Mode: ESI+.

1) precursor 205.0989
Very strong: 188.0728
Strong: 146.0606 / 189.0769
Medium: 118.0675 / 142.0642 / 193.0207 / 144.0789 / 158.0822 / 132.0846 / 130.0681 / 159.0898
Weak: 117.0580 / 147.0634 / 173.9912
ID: Best ion formula, uncertain: C11H13N2O2+. A better scan would help confirm this. Retention 76 s.

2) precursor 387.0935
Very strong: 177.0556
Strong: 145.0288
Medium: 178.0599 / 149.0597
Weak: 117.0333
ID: Tentatively O-Feruloylgalactaric acid, COc1cc(C=CC(=O)OC(C(=O)O)C(O)C(O)C(O)C(=O)O)ccc1O (C16H18O11, [M+H]+). Confidence 0.50. Retention 79 s.
Peak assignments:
  117.0333: C8H5O+
  145.0288: C9H5O2+
  149.0597: C9H9O2+
  177.0556: C10H9O3+
Chance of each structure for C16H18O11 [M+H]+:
  O-Feruloylgalactaric acid, COc1cc(C=CC(=O)OC(C(=O)O)C(O)C(O)C(O)C(=O)O)ccc1O, p=0.50
  something else, p=0.50

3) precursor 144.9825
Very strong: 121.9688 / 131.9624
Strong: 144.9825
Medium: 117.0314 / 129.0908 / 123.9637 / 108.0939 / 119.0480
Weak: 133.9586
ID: Reads as inorganic or metal-containing ion. Confidence 0.80. Retention 79 s.

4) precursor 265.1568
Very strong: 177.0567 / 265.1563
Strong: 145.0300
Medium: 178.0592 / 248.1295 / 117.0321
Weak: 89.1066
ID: Composition C14H21N2O3+; not identified further. A better scan would help confirm this. Some main peaks are unassigned, so the spectrum may be mixed. Retention 80 s.

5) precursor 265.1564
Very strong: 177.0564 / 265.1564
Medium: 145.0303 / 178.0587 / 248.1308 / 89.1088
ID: Composition C14H21N2O3+; not identified further. A better scan would help confirm this. Retention 81 s.

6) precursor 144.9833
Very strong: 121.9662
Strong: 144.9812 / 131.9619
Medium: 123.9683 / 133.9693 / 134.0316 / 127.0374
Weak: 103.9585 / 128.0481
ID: Best ion formula, uncertain: C5H2N2NaS+. A better scan would help confirm this. Some main peaks are unassigned, so the spectrum may be mixed. Retention 81 s.

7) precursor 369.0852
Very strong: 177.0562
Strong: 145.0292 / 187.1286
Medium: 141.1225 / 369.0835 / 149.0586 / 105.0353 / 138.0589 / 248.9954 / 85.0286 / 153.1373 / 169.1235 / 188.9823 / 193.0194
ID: Best ion formula, uncertain: C16H17O10+. A better scan would help confirm this. Retention 82 s.

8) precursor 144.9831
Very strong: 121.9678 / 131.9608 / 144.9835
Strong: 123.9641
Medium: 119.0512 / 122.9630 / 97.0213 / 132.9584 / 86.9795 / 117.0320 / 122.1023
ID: Reads as inorganic or metal-containing ion. Confidence 0.80. Retention 82 s.

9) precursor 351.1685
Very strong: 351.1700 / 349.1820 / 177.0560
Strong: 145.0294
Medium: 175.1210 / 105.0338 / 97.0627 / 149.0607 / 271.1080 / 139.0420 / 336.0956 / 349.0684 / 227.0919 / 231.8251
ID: No annotation. Retention 85 s.

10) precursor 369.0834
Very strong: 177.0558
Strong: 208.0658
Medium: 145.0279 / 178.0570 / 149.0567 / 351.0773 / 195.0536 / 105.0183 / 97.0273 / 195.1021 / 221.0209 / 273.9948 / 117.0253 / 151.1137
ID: Best ion formula, uncertain: C16H17O10+. A better scan would help confirm this. Retention 85 s.

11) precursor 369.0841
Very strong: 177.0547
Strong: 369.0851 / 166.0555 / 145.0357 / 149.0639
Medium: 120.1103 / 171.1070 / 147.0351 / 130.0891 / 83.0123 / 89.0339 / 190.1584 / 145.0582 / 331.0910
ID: Best ion formula, uncertain: C16H17O10+. A better scan would help confirm this. Some main peaks are unassigned, so the spectrum may be mixed. Retention 86 s.

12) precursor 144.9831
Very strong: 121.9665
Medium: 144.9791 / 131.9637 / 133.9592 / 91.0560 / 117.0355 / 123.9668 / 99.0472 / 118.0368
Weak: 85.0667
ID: Reads as inorganic or metal-containing ion. Confidence 0.80. Retention 86 s.

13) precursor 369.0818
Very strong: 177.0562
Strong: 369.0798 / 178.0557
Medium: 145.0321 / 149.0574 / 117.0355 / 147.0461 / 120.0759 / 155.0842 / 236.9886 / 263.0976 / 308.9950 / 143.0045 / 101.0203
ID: Best ion formula, uncertain: C16H17O10+. A better scan would help confirm this. Retention 87 s.

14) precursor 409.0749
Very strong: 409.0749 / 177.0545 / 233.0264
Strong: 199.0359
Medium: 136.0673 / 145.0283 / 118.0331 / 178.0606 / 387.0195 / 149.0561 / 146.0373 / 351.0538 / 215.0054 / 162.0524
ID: Likely formula C16H18O11 ([M+Na]+, ion C16H18NaO11+). Confidence 0.70. Retention 89 s.
Peak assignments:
  145.0283: C9H5O2+
  149.0561: C7H10NaO2+
  177.0545: C10H9O3+
  199.0359: C10H8NaO3+
  409.0749: C16H18NaO11+ precursor
Chance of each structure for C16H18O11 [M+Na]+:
  O-Feruloylgalactaric acid, COc1cc(C=CC(=O)OC(C(=O)O)C(O)C(O)C(O)C(=O)O)ccc1O, p=0.15
  something else, p=0.85

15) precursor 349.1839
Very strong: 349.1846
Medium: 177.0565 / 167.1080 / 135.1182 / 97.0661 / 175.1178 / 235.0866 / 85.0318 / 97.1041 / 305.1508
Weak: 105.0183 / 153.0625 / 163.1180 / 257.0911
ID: Unknown. Retention 89 s.

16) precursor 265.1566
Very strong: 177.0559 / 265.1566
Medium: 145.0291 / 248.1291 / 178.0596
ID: Formula candidates: C14H21N2O3+ (score 0.46, explains 39%). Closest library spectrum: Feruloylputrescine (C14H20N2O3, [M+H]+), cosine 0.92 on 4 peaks; too weak to name it. Retention 89 s.

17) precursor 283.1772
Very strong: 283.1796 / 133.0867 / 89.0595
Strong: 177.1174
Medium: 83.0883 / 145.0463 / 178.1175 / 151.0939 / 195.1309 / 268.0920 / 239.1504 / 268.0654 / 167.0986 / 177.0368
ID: Formula candidates: C13H23N4O3+ (score 0.39, explains 61%); C12H27O7+ (score 0.11, explains 43%). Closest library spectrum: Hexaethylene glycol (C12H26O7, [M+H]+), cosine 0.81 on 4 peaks; too weak to name it. Retention 90 s.

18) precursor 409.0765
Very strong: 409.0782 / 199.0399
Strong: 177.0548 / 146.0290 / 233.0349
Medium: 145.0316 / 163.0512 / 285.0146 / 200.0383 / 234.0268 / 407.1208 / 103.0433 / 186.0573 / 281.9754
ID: Formula candidates: C20H14FN4O3S+ (score 0.89, explains 84%). Retention 90 s.

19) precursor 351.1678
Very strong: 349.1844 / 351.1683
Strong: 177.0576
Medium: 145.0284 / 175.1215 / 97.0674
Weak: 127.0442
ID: Composition C16H23N4O5+; not identified further. A better scan would help confirm this. Retention 91 s.

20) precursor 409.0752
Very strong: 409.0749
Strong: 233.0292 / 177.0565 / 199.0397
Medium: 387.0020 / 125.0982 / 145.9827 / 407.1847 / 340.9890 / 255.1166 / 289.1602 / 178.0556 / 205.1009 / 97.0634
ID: Composition C16H18NaO11+; not identified further. A better scan would help confirm this. Retention 91 s.

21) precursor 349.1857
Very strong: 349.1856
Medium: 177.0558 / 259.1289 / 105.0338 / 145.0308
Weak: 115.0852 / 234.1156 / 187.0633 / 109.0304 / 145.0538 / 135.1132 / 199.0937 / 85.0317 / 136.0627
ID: Unknown. Retention 92 s.

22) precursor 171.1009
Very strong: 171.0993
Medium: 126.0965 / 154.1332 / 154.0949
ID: Composition C9H15O3+; not identified further. A better scan would help confirm this. Retention 94 s.

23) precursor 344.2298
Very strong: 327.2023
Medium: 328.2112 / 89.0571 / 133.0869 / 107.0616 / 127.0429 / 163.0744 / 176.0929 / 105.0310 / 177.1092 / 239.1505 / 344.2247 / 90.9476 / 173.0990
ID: Likely heptaethylene glycol, OCCOCCOCCOCCOCCOCCOCCO (C14H30O8, [M+NH4]+). A better scan would help confirm this. Confidence 0.88. Retention 94 s.
Peak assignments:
  133.0869: C6H13O3+
  163.0744: C10H11O2+
  327.2023: C14H31O8+ (NH3 lost)
  344.2247: C14H34NO8+ precursor
Chance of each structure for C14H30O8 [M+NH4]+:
  heptaethylene glycol, OCCOCCOCCOCCOCCOCCOCCO, p=0.88
  something else, p=0.12

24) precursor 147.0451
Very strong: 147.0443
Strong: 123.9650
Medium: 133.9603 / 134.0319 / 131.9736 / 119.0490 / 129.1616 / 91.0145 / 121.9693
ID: Composition C9H7O2+; not identified further. A better scan would help confirm this. Retention 94 s.

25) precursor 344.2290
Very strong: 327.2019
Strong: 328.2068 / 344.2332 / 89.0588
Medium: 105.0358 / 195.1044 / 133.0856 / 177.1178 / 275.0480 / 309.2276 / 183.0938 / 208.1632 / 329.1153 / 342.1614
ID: C14H30O8, seen as [M+NH4]+; assigned to heptaethylene glycol, OCCOCCOCCOCCOCCOCCOCCO. Likely class: Organooxygen compounds. A better scan would help confirm this. Confidence 0.91. Retention 95 s.
Peak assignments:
  89.0588: C4H9O2+
  133.0856: C6H13O3+
  327.2019: C14H31O8+ (NH3 lost)
Chance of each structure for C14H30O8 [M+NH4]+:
  heptaethylene glycol, OCCOCCOCCOCCOCCOCCOCCO, p=0.91
  something else, p=0.09

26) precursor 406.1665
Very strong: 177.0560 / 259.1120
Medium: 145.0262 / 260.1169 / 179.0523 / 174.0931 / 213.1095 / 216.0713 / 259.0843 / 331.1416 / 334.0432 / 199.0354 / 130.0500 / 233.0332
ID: Likely formula C24H23NO5 ([M+H]+, ion C24H24NO5+). A better scan would help confirm this. Confidence 0.76. Retention 96 s.
Peak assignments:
  130.0500: C5H8NO3+
  259.1120: C19H15O+

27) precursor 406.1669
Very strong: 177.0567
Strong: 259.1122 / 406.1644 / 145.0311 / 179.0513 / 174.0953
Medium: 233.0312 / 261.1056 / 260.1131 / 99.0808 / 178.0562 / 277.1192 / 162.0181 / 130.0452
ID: Likely formula C24H23NO5 ([M+H]+, ion C24H24NO5+). A better scan would help confirm this. Confidence 0.76. Retention 96 s.
Peak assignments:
  99.0808: C6H11O+
  259.1122: C19H15O+
  277.1192: C19H17O2+
  406.1644: C24H24NO5+ precursor

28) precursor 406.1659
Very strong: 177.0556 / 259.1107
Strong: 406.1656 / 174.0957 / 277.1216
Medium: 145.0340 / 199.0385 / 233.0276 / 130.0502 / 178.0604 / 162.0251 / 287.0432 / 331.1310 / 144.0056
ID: Likely formula C24H23NO5 ([M+H]+, ion C24H24NO5+). A better scan would help confirm this. Confidence 0.77. Retention 98 s.
Peak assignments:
  130.0502: C5H8NO3+
  177.0556: C10H9O3+
  199.0385: C12H7O3+
  259.1107: C19H15O+
  277.1216: C19H17O2+
  331.1310: C22H19O3+ (C2H5NO2 lost)
  406.1656: C24H24NO5+ precursor

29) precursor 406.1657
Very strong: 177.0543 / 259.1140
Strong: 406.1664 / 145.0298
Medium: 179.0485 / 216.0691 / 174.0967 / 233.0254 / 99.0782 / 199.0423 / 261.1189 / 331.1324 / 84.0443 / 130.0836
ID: Best ion formula, uncertain: C24H24NO5+. A better scan would help confirm this. Retention 99 s.

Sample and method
Species: Citrus sinensis
Acquired on: maXis 4G
Preparation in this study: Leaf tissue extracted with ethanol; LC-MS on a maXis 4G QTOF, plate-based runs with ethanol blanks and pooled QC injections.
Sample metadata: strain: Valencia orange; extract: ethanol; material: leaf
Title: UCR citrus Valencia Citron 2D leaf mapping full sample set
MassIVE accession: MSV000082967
